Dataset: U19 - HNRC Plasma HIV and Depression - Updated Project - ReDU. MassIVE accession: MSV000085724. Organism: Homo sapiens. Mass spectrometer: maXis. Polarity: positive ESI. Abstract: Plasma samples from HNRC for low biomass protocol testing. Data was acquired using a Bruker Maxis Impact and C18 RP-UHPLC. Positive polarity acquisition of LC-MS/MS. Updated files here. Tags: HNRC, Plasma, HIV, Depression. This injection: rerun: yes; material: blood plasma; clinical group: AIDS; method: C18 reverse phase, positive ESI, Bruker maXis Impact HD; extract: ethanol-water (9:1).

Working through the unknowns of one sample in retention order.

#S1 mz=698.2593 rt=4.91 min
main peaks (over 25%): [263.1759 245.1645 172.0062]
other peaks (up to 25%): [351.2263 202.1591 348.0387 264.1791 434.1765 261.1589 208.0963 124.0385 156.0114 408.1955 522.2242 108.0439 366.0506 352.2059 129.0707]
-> Formula: undetermined. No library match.

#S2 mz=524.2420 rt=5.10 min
main peaks (over 25%): [156.0113 [C6H6NO2S+] 348.2044 [C19H28N2O4+•] 260.1515 [C15H20N2O2+•] 416.1647 [C23H28O5S+•]]
other peaks (up to 25%): [349.2076 84.0809 [C5H10N+] 259.1460 [C12H23N2O2S+] 239.1393 [C12H19N2O3+] 365.2087 279.1702 [C15H23N2O3+] 108.0439 [C6H6NO+] 129.0703 [C10H9+] 140.0166 [C6H6NOS+] 277.1546 [C15H21N2O3+] 261.1603 [C15H21N2O2+] 245.1665 [C12H25N2OS+] 120.0809 [C8H10N+] 157.0134]
-> Best ion formula, uncertain: C25H38N3O7S+.

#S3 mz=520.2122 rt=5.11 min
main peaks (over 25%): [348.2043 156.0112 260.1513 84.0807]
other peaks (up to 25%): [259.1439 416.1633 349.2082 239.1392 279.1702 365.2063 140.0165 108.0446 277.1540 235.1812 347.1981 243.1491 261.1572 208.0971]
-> By mass alone: 108.0446 C6H6NO+, 84.0807 C5H10N+. Commonly read as 84.0807 (lysine or pipecolate immonium), though other structures fit. Formula: undetermined. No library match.
